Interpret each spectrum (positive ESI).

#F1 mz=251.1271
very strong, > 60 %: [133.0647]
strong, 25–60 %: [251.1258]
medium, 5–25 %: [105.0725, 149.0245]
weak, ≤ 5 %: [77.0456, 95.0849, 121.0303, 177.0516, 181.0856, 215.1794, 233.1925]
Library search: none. Formula candidates: C14H19O4+ (36% of fragment height). Retention 1.0 min.

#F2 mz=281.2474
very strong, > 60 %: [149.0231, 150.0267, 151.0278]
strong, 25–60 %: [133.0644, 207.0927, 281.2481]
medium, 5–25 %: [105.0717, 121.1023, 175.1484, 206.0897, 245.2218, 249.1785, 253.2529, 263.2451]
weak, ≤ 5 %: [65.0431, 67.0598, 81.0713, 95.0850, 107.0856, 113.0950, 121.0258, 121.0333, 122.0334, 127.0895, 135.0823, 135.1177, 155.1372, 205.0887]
Tentative composition C18H33O2+. This ion alone may not settle the call. Some main peaks are unassigned, so the spectrum may be mixed. Retention 1.0 min.

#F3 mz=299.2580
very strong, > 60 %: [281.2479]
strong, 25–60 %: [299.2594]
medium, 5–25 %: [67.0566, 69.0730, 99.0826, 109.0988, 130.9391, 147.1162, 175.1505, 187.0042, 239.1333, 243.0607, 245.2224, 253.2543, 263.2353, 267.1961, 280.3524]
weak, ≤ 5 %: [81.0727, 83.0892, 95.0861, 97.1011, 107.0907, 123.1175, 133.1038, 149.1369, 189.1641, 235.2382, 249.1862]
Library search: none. Formula candidates: C18H35O3+ (32% of fragment height). Under C18H35O3+: peaks explained: 281.2479 C18H33O2+, 263.2353 C18H31O+, 147.1162 C11H15+, 97.1011 C7H13+, 95.0861 C7H11+. Mass differences fit H2O to 281.2479. Retention 1.0 min.

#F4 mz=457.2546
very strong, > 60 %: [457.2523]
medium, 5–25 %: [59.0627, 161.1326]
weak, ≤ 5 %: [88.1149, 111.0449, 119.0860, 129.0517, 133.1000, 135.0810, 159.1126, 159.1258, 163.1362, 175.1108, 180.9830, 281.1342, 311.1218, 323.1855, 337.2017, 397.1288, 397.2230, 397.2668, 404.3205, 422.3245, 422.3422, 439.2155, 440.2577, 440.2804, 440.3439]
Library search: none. No confident formula. Small ions: 161.1326 C12H17+, 135.0810 C9H11O+, 119.0860 C9H11+. Retention 1.0 min.

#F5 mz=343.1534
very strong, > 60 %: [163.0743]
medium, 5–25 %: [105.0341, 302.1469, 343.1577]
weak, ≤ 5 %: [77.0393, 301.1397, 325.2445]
[M+H]+ of C20H22O5; best candidate, uncertain: Di(propylene glycol) dibenzoate, CC(COCC(C)OC(=O)c1ccccc1)OC(=O)c1ccccc1. Class: Benzene and substituted derivatives. Retention 1.0 min.
Peaks:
  105.0341 C7H5O+
  163.0743 C10H11O2+
  343.1577 precursor
Chance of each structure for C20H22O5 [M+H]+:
  Di(propylene glycol) dibenzoate, CC(COCC(C)OC(=O)c1ccccc1)OC(=O)c1ccccc1 69%
  2-(2-benzoyloxypropoxy)propyl benzoate, CC(COC(=O)c1ccccc1)OCC(C)OC(=O)c1ccccc1 9%
  3-(3-benzoyloxypropoxy)propyl benzoate, O=C(OCCCOCCCOC(=O)c1ccccc1)c1ccccc1 8%
  2-(1-benzoyloxypropan-2-yloxy)propyl benzoate, CC(COC(=O)c1ccccc1)OC(C)COC(=O)c1ccccc1 8%
  other 6%

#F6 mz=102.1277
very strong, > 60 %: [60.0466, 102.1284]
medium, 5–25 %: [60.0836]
Tentative composition C6H16N+. Retention 1.1 min.

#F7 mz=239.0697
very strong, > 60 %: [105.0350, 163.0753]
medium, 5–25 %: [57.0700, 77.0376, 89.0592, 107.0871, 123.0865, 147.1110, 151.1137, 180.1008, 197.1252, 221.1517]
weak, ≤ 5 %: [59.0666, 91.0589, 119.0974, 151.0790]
Tentative composition C15H11O3+. The call may need more than this one scan. Retention 1.1 min.

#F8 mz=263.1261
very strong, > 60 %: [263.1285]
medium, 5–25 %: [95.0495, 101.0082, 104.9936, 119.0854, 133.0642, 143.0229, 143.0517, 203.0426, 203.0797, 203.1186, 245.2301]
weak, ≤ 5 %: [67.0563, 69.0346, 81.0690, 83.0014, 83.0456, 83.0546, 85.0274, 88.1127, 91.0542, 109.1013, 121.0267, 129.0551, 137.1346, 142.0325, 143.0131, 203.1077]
Tentative composition C15H19O4+. Retention 1.1 min.

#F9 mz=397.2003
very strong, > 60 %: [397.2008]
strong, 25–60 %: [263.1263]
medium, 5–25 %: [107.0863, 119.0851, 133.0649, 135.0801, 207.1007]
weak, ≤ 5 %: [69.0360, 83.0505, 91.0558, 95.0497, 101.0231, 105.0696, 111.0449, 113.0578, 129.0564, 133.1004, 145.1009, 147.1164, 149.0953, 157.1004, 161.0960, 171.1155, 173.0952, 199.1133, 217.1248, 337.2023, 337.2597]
Tentative composition C24H29O5+. Retention 1.1 min.
Peaks:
  95.0497 C6H7O+
  101.0231 C4H5O3+
  105.0696 C8H9+
  107.0863 C8H11+
  111.0449 C6H7O2+
  119.0851 C9H11+
  133.0649 C9H9O+
  133.1004 C10H13+
  135.0801 C9H11O+
  145.1009 C11H13+
  149.0953 C10H13O+
  157.1004 C12H13+
  161.0960 C11H13O+
  173.0952 C12H13O+
  207.1007 C12H15O3+
  263.1263 C15H19O4+
  397.2008 precursor
Chance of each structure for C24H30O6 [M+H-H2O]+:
  Dimethyldibenzylidene sorbitol, Cc1ccc(C2OC3COC(c4ccc(C)c(C)c4)OC3C(C(O)CO)O2)cc1C 10%
  Cc1cc(C)cc(C2OC3COC(c4cc(C)cc(C)c4)OC3C(C(O)CO)O2)c1 3%
  other 87%

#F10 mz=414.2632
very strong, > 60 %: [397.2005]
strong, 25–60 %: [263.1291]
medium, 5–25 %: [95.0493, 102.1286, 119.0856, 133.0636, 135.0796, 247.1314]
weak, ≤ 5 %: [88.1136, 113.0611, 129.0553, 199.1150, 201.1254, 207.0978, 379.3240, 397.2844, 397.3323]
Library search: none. No confident formula. Small ions: 119.0856 C9H11+, 102.1286 C6H16N+. Retention 1.1 min.

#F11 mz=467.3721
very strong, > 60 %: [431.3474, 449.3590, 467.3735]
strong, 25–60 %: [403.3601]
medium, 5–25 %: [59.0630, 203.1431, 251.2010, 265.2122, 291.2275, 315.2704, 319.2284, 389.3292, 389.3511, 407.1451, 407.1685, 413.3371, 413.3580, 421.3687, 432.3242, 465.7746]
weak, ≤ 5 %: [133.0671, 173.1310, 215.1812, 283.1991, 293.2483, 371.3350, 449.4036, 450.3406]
Tentative composition C28H51O5+. This scan alone may not settle the call. Retention 1.1 min.

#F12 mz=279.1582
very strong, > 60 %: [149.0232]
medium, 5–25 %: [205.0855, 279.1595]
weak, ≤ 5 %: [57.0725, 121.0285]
C16H23O4+; most likely C16H22O4 as [M+H]+. No structure assigned. Class: Benzene and substituted derivatives. Retention 1.1 min.
Peaks:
  121.0285 C7H5O2+
  149.0232 C8H5O3+
  205.0855 C12H13O3+ loss of C4H10O
  279.1595 precursor
Chance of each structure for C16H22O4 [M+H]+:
  Dibutyl phthalate, CCCCOC(=O)c1ccccc1C(=O)OCCCC 34%
  Octyl hydrogen phthalate, CCCCCCCCOC(=O)c1ccccc1C(=O)O 9%
  Diisobutyl phthalate, CC(C)COC(=O)c1ccccc1C(=O)OCC(C)C 8%
  Butyl isobutyl phthalate, CCCCOC(=O)c1ccccc1C(=O)OCC(C)C 6%
  1-O-ethyl 2-O-(2-ethylbutyl) benzene-1,2-dicarboxylate, CCOC(=O)c1ccccc1C(=O)OCC(CC)CC (in silico) 3%
  other 40%

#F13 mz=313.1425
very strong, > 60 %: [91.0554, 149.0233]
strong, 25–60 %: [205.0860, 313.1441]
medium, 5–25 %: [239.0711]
[M+H]+ of C19H20O4; probably Benzyl butyl phthalate, CCCCOC(=O)c1ccccc1C(=O)OCc1ccccc1 or a near isomer. Class: Benzene and substituted derivatives. Retention 1.1 min.
Peaks:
  149.0233 C8H5O3+
  205.0860 C12H13O3+
  239.0711 C15H11O3+ loss of C4H10O
  313.1441 precursor
Chance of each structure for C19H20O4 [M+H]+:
  Benzyl butyl phthalate, CCCCOC(=O)c1ccccc1C(=O)OCc1ccccc1 45%
  other 55%

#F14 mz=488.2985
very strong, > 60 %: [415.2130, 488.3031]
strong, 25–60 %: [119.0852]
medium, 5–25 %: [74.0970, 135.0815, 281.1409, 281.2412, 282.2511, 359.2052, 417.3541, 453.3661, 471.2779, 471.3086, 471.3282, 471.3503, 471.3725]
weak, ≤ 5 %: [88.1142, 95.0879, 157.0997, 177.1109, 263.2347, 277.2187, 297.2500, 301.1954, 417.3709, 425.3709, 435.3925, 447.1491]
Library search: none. No confident formula. Small ions: 135.0815 C9H11O+, 119.0852 C9H11+, 74.0970 C4H12N+. Retention 1.1 min.

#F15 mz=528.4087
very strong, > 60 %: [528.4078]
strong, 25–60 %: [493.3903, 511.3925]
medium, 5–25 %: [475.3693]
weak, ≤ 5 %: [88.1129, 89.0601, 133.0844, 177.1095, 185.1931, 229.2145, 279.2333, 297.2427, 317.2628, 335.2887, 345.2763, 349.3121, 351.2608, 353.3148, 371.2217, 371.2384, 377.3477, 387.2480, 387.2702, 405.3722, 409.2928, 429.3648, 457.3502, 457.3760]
Tentative composition C26H58NO9+. Retention 1.1 min.

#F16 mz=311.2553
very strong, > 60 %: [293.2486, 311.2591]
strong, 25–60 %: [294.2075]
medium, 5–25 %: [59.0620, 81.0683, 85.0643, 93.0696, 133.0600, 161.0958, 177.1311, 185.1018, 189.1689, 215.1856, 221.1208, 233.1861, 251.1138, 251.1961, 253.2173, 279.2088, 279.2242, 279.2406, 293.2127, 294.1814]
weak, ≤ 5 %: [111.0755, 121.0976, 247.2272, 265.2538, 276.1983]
Tentative composition C19H35O3+. This scan alone may not settle the call. Retention 1.2 min.

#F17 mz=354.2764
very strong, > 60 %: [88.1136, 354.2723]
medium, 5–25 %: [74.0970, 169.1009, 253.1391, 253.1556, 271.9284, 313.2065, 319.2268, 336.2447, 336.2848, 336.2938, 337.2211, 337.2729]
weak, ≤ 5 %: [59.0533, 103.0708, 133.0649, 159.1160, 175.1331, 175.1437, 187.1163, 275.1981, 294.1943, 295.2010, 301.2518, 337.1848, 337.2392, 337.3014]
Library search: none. No confident formula. Small ions: 74.0970 C4H12N+. Retention 1.2 min.

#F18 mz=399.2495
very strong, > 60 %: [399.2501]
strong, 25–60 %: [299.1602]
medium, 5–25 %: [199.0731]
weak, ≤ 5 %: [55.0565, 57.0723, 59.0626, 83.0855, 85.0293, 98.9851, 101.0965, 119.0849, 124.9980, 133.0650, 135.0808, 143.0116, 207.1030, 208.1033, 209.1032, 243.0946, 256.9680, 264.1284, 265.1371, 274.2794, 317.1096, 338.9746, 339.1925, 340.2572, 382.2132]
Likely Tri(butoxyethyl)phosphate, CCCCOCCOP(=O)(OCCOCCCC)OCCOCCCC (C18H39O7P, [M+H]+). Class: Organic phosphoric acids and derivatives. Retention 1.2 min.
Peaks:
  85.0293 C4H5O2+
  101.0965 C6H13O+ (piece *CCOCCCC)
  119.0849 C9H11+
  135.0808 C9H11O+
  199.0731 C6H16O5P+
  299.1602 C12H28O6P+ (piece *OP(=O)(OCCOCCCC)OCCOCCCC)
  399.2501 precursor
Chance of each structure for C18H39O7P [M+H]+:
  Tri(butoxyethyl)phosphate, CCCCOCCOP(=O)(OCCOCCCC)OCCOCCCC 86%
  tris[2-(2-methylpropoxy)ethyl] phosphate, CC(C)COCCOP(=O)(OCCOCC(C)C)OCCOCC(C)C 3%
  other 11%

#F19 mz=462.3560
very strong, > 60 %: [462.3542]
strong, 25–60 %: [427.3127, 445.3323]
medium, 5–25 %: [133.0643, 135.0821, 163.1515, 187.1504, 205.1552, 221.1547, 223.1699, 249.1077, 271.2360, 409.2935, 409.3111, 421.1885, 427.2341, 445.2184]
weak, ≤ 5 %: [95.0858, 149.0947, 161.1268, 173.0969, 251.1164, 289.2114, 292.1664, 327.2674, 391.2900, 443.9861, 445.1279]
Tentative composition C28H48NO4+. Retention 1.2 min.

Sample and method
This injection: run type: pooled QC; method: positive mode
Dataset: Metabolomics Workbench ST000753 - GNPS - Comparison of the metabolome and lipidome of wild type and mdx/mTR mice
